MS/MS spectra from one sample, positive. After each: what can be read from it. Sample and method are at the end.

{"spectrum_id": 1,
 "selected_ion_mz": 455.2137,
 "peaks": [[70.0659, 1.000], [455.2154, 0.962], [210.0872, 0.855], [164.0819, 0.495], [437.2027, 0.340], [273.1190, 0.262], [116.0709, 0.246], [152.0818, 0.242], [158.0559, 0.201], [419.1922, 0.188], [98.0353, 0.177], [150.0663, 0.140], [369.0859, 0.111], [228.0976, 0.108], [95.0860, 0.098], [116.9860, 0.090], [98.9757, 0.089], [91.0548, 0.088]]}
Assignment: By mass alone: 164.0819 C8H10N3O+, 152.0818 C7H10N3O+, 150.0663 C7H8N3O+, 116.0709 C5H10NO2+, 98.0353 C3H4N3O+, 95.0860 C7H11+, 91.0548 C7H7+. Collision energy 27.5.

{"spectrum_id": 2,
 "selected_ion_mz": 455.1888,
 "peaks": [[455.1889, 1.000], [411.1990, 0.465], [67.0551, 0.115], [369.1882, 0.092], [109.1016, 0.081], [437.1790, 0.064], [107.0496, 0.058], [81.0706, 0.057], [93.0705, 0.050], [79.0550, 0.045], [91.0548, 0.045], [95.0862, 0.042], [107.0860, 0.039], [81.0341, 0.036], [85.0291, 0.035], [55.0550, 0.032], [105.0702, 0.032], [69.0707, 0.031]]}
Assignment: Mass differences fit H2O to 437.1790. By mass alone: 109.1016 C8H13+, 107.0860 C8H11+, 107.0496 C7H7O+, 105.0702 C8H9+, 95.0862 C7H11+, 93.0705 C7H9+, 91.0548 C7H7+, 85.0291 C4H5O2+, 81.0706 C6H9+, 81.0341 C5H5O+. Tentative formulas, best first: C26H31O5S+, score 0.36. Collision energy 27.5.

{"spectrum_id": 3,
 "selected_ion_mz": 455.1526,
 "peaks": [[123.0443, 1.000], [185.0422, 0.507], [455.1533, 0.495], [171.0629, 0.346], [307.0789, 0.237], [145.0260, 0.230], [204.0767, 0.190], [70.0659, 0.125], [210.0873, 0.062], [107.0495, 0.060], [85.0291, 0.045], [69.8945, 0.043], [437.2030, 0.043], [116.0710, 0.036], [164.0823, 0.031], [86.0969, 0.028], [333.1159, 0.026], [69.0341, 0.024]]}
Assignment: By mass alone: 123.0443 C7H7O2+, 107.0495 C7H7O+. Collision energy 27.5.

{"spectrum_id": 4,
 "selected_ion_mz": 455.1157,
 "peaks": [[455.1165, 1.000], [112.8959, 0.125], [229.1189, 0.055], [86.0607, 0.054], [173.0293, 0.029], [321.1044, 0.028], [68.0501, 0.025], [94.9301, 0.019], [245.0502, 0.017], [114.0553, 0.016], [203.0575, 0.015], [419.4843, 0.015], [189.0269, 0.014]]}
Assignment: By mass alone: 114.0553 C5H8NO2+, 86.0607 C4H8NO+, 68.0501 C4H6N+. Collision energy 27.5.

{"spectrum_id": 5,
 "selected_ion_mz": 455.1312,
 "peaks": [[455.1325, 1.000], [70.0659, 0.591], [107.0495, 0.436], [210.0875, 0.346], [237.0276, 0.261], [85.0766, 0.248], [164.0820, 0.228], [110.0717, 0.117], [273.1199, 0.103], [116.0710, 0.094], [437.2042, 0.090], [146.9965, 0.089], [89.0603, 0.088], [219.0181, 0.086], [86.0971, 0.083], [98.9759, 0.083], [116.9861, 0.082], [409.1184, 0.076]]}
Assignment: By mass alone: 116.0710 C5H10NO2+, 110.0717 C5H8N3+, 107.0495 C7H7O+, 89.0603 C4H9O2+, 86.0971 C5H12N+, 85.0766 C4H9N2+. Commonly read as 110.0717 (histidine immonium), though other structures fit. Collision energy 27.5.

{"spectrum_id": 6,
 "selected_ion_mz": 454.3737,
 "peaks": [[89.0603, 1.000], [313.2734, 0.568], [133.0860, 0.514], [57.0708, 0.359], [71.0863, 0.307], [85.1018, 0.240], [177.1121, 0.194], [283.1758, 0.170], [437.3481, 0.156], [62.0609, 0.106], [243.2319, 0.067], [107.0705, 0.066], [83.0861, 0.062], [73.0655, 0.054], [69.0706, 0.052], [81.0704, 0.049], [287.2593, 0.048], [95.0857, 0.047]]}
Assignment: [M+NH4]+ of C23H48O7; a weak lead is CCCCCCCCCCCOCCOCCOCCOCCOCCOCCO or something close to it. Estimated probability 0.61. Collision energy 27.5.
Annotated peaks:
437.3481: C23H49O7+ loss of NH3
283.1758: C12H27O7+ loss of C11H25N
243.2319: C15H31O2+
177.1121: C8H17O4+
133.0860: C6H13O3+
107.0705: C4H11O3+
95.0857: C7H11+
89.0603: C4H9O2+
85.1018: C6H13+
83.0861: C6H11+
81.0704: C6H9+
73.0655: C4H9O+
71.0863: C5H11+
69.0706: C5H9+
57.0708: C4H9+
Candidates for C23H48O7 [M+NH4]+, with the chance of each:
CCCCCCCCCCCOCCOCCOCCOCCOCCOCCO 0.61
something else 0.39

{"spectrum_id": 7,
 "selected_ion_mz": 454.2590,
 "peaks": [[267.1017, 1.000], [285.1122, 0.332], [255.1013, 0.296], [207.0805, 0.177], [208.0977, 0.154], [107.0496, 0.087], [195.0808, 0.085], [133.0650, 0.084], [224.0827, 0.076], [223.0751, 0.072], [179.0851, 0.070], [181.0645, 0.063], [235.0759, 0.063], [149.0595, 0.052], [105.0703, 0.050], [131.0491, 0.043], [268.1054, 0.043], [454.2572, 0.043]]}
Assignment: Ion formula probably C27H36NO5+. Estimated probability 0.78. Collision energy 27.5.
Annotated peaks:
454.2572: C27H36NO5+ (precursor)
285.1122: C17H17O4+ loss of C10H19NO
267.1017: C17H15O3+ loss of C10H21NO2
255.1013: C16H15O3+ loss of C11H21NO2
235.0759: C16H11O2+
223.0751: C15H11O2+
208.0977: C11H14NO3+
207.0805: C15H11O+
195.0808: C14H11O+
181.0645: C13H9O+
179.0851: C14H11+
149.0595: C9H9O2+
133.0650: C9H9O+
131.0491: C9H7O+
107.0496: C7H7O+
105.0703: C8H9+

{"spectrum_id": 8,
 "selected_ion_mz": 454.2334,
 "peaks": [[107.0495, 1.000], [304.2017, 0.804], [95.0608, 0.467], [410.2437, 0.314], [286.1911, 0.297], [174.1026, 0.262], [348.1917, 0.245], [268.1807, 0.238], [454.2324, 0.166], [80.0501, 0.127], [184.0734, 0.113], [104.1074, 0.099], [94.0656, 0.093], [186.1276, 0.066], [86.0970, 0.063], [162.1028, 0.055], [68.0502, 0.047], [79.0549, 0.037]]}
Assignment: Ion C25H32N3O5+, likely [M+H]+ of C25H31N3O5; structure open. Estimated probability 0.82. Collision energy 27.5.
Annotated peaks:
454.2324: C25H32N3O5+ (precursor)
410.2437: C24H32N3O3+ loss of CO2
348.1917: C18H26N3O4+ loss of C7H6O
268.1807: C17H22N3+ loss of C8H10O5
186.1276: C13H16N+
184.0734: C9H12O4+•
174.1026: C10H12N3+
162.1028: C9H12N3+
107.0495: C7H7O+
104.1074: C5H14NO+
95.0608: C5H7N2+
94.0656: C6H8N+
86.0970: C5H12N+
80.0501: C5H6N+
68.0502: C4H6N+

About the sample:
Source given for the study: Cucurbita moschata
MS platform: Q Exactive
Data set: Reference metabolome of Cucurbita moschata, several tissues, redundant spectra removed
